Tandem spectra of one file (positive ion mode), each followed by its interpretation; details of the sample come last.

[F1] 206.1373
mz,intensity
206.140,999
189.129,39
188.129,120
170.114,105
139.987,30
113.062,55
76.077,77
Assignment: Ion formula C9H20NO4+; adduct and structure open. This scan alone may not settle the call. Eluted at 308 s.

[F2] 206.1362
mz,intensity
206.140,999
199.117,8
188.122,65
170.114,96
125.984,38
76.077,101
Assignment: Ion formula C9H20NO4+; adduct and structure open. This scan alone may not settle the call. Eluted at 311 s.

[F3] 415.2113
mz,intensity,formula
415.209,120,C24H31O6+ (precursor)
395.246,59,
355.160,59,
332.218,62,
323.217,60,
314.207,55,
311.878,46,
237.994,106,
234.028,82,
229.133,104,
147.062,137,
135.088,106,
133.084,110,
133.065,68,C9H9O+
120.088,64,
119.087,999,C9H11+
115.056,113,C9H7+
91.057,68,
Assignment: Ion formula probably C24H31O6+. Eluted at 313 s.

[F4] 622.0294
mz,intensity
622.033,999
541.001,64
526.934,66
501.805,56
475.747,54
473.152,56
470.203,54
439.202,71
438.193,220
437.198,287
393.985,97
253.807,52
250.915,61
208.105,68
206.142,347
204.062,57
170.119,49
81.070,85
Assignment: Low-mass fragments fit 81.070 C6H9+. Eluted at 314 s.

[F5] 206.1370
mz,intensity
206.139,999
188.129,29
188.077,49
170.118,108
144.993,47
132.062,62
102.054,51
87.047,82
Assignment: [M+H]+ of C9H19NO4; best candidate, uncertain: Dexpanthenol, CC(C)(CO)C(O)C(=O)NCCCO. Eluted at 317 s.

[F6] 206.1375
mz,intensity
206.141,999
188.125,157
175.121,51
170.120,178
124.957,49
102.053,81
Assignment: Ion formula C9H20NO4+; adduct and structure open. This scan alone may not settle the call. Eluted at 322 s.

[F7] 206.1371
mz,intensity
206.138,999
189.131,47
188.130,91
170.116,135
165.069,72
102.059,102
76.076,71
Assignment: Ion formula C9H20NO4+; adduct and structure open. This scan alone may not settle the call. Eluted at 323 s.

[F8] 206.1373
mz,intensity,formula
206.141,999,
189.134,70,
188.130,264,C9H18NO3+ (H2O lost)
149.098,71,
143.998,106,
113.059,79,C6H9O2+ (C3H11NO2 lost)
76.074,199,C3H10NO+
Assignment: Likely formula C9H19NO4 ([M+H]+, ion C9H20NO4+). Eluted at 326 s.
Ranked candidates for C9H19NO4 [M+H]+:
  Dexpanthenol, CC(C)(CO)C(O)C(=O)NCCCO 0.30
  CC(O)CNC(=O)C(O)C(C)(C)CO (in silico) 0.03
  not listed 0.67

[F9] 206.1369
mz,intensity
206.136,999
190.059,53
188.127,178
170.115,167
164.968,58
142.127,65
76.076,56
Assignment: Ion formula C9H20NO4+; adduct and structure open. This scan alone may not settle the call. Eluted at 330 s.

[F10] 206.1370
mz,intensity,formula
206.138,999,C9H20NO4+ (precursor)
189.135,45,
188.126,209,C9H18NO3+ (H2O lost)
76.077,72,C3H10NO+
Assignment: Likely Dexpanthenol, CC(C)(CO)C(O)C(=O)NCCCO or a close isomer (C9H19NO4, [M+H]+). Likely class: Fatty Acyls. Eluted at 331 s.
Ranked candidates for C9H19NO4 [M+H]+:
  Dexpanthenol, CC(C)(CO)C(O)C(=O)NCCCO 0.38
  2,4-dihydroxy-N-(3-hydroxypropyl)-2,3-dimethylbutanamide, CC(CO)C(C)(O)C(=O)NCCCO 0.05
  CC(O)CNC(=O)C(O)C(C)(C)CO (in silico) 0.03
  not listed 0.54

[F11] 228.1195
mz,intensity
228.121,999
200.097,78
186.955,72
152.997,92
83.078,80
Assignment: Ion formula C9H19NNaO4+; adduct and structure open. Another ion of the same compound would help confirm this. Eluted at 332 s.

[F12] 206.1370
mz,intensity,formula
206.140,999,C9H20NO4+ (precursor)
188.214,14,
188.129,95,C9H18NO3+ (H2O lost)
170.116,153,C9H16NO2+ (2 H2O lost)
103.075,54,C5H11O2+
102.049,71,
Assignment: Tentatively Dexpanthenol, CC(C)(CO)C(O)C(=O)NCCCO or a related isomer (C9H19NO4, [M+H]+). Eluted at 334 s.
Ranked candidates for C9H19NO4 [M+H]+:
  Dexpanthenol, CC(C)(CO)C(O)C(=O)NCCCO 0.18
  not listed 0.82

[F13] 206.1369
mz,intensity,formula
206.138,999,C9H20NO4+ (precursor)
204.125,65,
188.126,113,C9H18NO3+ (H2O lost)
179.096,52,
170.115,91,C9H16NO2+ (2 H2O lost)
Assignment: Likely formula C9H19NO4 ([M+H]+, ion C9H20NO4+). This scan alone may not settle the call. Eluted at 335 s.
Ranked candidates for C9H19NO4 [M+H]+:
  6-(2,3-dihydroxypropylamino)hexanoic acid, O=C(O)CCCCCNCC(O)CO 0.16
  CC(NCCCCCC(=O)O)C(O)O 0.06
  Dexpanthenol, CC(C)(CO)C(O)C(=O)NCCCO 0.03
  not listed 0.75

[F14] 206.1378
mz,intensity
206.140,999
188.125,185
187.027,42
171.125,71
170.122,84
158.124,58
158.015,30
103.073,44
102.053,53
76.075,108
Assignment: Ion formula C9H20NO4+; adduct and structure open. This scan alone may not settle the call. Eluted at 337 s.

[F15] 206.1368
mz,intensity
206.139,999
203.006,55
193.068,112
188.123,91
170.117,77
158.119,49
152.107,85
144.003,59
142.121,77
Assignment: Ion formula C9H20NO4+; adduct and structure open. This scan alone may not settle the call. Eluted at 338 s.

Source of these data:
Acquired on: maXis
Study design: Skin swab extracts from human subjects, including lesions, were analysed by LC-MS/MS for untargeted metabolomics. Swabs were arranged on two plates, with blanks, pooled QCs, saline and lotion controls.
This injection: run type: blank
Title: skin swabs
Tags: skin swabs, lesions
Accession: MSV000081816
